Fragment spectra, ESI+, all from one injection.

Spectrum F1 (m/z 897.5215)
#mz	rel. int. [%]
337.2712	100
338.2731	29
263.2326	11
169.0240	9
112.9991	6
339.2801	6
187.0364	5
Tentative composition C44H83O14P2+. RT 6.1 min.
Fragment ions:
m/z 337.2712 C21H37O3+
m/z 263.2326 C18H31O+
m/z 187.0364 C11H7O3+
m/z 169.0240 C4H10O5P+
m/z 112.9991 CH6O4P+
Structure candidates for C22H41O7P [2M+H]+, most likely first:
CCCCCC=CCC=CCCCCCCCC(=O)OCC(O)COP(=O)(O)OC, p=0.30
none of these, p=0.70

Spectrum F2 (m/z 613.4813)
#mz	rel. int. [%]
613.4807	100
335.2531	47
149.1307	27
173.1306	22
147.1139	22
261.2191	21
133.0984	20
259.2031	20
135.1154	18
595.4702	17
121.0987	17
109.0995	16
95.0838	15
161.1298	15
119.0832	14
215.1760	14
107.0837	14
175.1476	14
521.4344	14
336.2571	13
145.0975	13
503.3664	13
Ion C39H65O5+, likely [M+H]+ of C39H64O5; structure open. Likely class: Glycerolipids. RT 8.3 min.
Fragment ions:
m/z 613.4807 precursor
m/z 595.4702 C39H63O4+
m/z 503.3664 C31H51O5+
m/z 335.2531 C21H35O3+
m/z 261.2191 C18H29O+
m/z 259.2031 C18H27O+
m/z 215.1760 C16H23+
m/z 175.1476 C13H19+
m/z 173.1306 C13H17+
m/z 149.1307 C11H17+
m/z 135.1154 C10H15+
m/z 109.0995 C8H13+
m/z 107.0837 C8H11+
m/z 95.0838 C7H11+

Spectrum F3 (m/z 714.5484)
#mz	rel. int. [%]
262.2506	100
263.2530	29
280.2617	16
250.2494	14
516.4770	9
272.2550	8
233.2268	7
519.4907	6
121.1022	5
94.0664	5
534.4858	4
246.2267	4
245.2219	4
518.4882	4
A weak lead: HexCer 34:2;O3, C40H75NO9, [M+H]+. RT 8.7 min.
Fragment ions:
m/z 534.4858 C34H64NO3+
m/z 519.4907 C38H63+
m/z 518.4882 C34H64NO2+
m/z 280.2617 C18H34NO+
m/z 272.2550 C16H34NO2+
m/z 262.2506 C18H32N+
m/z 250.2494 C17H32N+

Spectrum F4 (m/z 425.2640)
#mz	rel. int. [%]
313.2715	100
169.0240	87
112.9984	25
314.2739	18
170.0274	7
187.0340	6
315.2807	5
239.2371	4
[M+H]+ of C20H41O7P; a weak lead is CCCCCCCCCCCCCCCC(=O)OCC(O)COP(=O)(O)OC or something close to it. Likely class: Glycerophospholipids. RT 6.6 min.
Fragment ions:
m/z 313.2715 C19H37O3+
m/z 187.0340 C4H12O6P+
m/z 169.0240 C4H10O5P+
m/z 112.9984 CH6O4P+
Structure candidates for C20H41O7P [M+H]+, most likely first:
CCCCCCCCCCCCCCCC(=O)OCC(O)COP(=O)(O)OC, p=0.62
CCCCCCCCCCCCCCCC(=O)OC(CO)COP(=O)(O)OC (in silico), p=0.05
none of these, p=0.33

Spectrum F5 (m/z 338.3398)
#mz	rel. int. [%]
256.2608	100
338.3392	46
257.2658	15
[M+H]+ of C22H43NO; probably N-cyclohexylhexadecanamide, CCCCCCCCCCCCCCCC(=O)NC1CCCCC1 or a near isomer. Likely class: Fatty Acyls. RT 8.4 min.
Fragment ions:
m/z 338.3392 precursor
m/z 256.2608 C16H34NO+
Structure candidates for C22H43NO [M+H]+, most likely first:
N-cyclohexylhexadecanamide, CCCCCCCCCCCCCCCC(=O)NC1CCCCC1, p=0.75
none of these, p=0.25

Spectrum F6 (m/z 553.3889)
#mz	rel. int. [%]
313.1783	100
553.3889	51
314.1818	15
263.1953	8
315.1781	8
Ion C30H58NaO5S+, likely [M+Na]+ of C30H58O5S; structure open. RT 9.3 min.
Fragment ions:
m/z 553.3889 precursor
m/z 263.1953 C15H28NaO2+
Structure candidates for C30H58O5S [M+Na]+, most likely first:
Didodecyl 3,3'-sulphinylbispropionate, CCCCCCCCCCCCOC(=O)CC[S+]([O-])CCC(=O)OCCCCCCCCCCCC, p=0.37
none of these, p=0.63

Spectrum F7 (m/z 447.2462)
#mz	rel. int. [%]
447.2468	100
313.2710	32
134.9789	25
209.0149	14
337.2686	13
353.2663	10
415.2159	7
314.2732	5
Tentative composition C20H41NaO7P+. A better scan would help confirm this. RT 6.6 min.

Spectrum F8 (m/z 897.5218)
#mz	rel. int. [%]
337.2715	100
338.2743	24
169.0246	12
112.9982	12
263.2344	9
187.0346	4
Tentative composition C44H83O14P2+. RT 6.1 min.
Fragment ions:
m/z 337.2715 C21H37O3+
m/z 263.2344 C18H31O+
m/z 187.0346 C4H12O6P+
m/z 169.0246 C4H10O5P+
m/z 112.9982 CH6O4P+
Structure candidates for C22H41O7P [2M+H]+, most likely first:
CCCCCC=CCC=CCCCCCCCC(=O)OCC(O)COP(=O)(O)OC, p=0.30
none of these, p=0.70

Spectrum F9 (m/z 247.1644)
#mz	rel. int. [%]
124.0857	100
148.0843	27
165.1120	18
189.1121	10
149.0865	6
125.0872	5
Tentative composition C12H19N6+. RT 8.4 min.
Fragment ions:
m/z 189.1121 C10H13N4+
m/z 165.1120 C8H13N4+
m/z 124.0857 C6H10N3+

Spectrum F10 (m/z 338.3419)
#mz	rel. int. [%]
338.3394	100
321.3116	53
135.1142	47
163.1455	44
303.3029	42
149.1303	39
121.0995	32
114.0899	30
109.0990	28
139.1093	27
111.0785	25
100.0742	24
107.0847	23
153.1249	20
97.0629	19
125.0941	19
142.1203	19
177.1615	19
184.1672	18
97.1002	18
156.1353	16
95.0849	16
A weak lead: FA 22:1 amide, C22H43NO, [M+H]+. RT 8.6 min.
Fragment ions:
m/z 338.3394 precursor
m/z 321.3116 C22H41O+
m/z 303.3029 C22H39+
m/z 184.1672 C11H22NO+
m/z 177.1615 C13H21+
m/z 163.1455 C12H19+
m/z 153.1249 C10H17O+
m/z 149.1303 C11H17+
m/z 142.1203 C8H16NO+
m/z 139.1093 C9H15O+
m/z 125.0941 C8H13O+
m/z 121.0995 C9H13+
m/z 114.0899 C6H12NO+
m/z 111.0785 C7H11O+
m/z 107.0847 C8H11+
m/z 100.0742 C5H10NO+
m/z 97.1002 C7H13+
m/z 97.0629 C6H9O+
m/z 95.0849 C7H11+

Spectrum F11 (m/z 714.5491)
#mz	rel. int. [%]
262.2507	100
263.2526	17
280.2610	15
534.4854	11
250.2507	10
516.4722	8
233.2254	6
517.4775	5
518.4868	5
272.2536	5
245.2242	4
A weak lead: HexCer 34:2;O3, C40H75NO9, [M+H]+. RT 8.7 min.
Fragment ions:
m/z 534.4854 C34H64NO3+
m/z 518.4868 C34H64NO2+
m/z 517.4775 C31H65O5+
m/z 516.4722 C34H62NO2+
m/z 280.2610 C18H34NO+
m/z 262.2507 C18H32N+
m/z 250.2507 C17H32N+
m/z 245.2242 C18H29+
m/z 233.2254 C17H29+

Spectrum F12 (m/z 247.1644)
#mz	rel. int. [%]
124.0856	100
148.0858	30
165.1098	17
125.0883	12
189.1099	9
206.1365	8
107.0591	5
Tentative composition C12H19N6+. RT 8.4 min.
Fragment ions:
m/z 148.0858 C8H10N3+
m/z 124.0856 C6H10N3+
m/z 107.0591 C6H7N2+

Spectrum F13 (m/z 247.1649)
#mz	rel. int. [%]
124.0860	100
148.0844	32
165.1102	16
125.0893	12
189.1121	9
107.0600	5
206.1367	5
Tentative composition C12H19N6+. RT 9.4 min.
Fragment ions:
m/z 206.1367 C10H16N5+
m/z 189.1121 C10H13N4+
m/z 124.0860 C6H10N3+
m/z 107.0600 C6H7N2+

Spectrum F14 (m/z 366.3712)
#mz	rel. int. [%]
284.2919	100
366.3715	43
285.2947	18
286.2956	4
[M+H]+ of C24H47NO; a weak lead is N-cyclohexyloctadecanamide, CCCCCCCCCCCCCCCCCC(=O)NC1CCCCC1 or something close to it. RT 9.0 min.
Fragment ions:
m/z 366.3715 precursor
m/z 284.2919 C18H38NO+
Structure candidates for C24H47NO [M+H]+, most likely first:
N-cyclohexyloctadecanamide, CCCCCCCCCCCCCCCCCC(=O)NC1CCCCC1, p=0.66
none of these, p=0.34

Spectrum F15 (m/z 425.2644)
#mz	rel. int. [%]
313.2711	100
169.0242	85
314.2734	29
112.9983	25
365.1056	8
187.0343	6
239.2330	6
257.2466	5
[M+H]+ of C20H41O7P; a weak lead is CCCCCCCCCCCCCCCC(=O)OCC(O)COP(=O)(O)OC or something close to it. Likely class: Glycerophospholipids. RT 6.5 min.
Fragment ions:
m/z 313.2711 C19H37O3+
m/z 257.2466 C16H33O2+
m/z 239.2330 C16H31O+
m/z 187.0343 C4H12O6P+
m/z 169.0242 C4H10O5P+
m/z 112.9983 CH6O4P+
Structure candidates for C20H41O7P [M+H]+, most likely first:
CCCCCCCCCCCCCCCC(=O)OCC(O)COP(=O)(O)OC, p=0.61
CCCCCCCCCCCCCCCC(=O)OC(CO)COP(=O)(O)OC (in silico), p=0.05
none of these, p=0.34

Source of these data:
Organism: Solanum lycopersicum
Instrument: maXis
Sample metadata: material: stem; method: maXis QTOF, C18, positive mode
Title: 3D Nightshade MaXis
Keywords: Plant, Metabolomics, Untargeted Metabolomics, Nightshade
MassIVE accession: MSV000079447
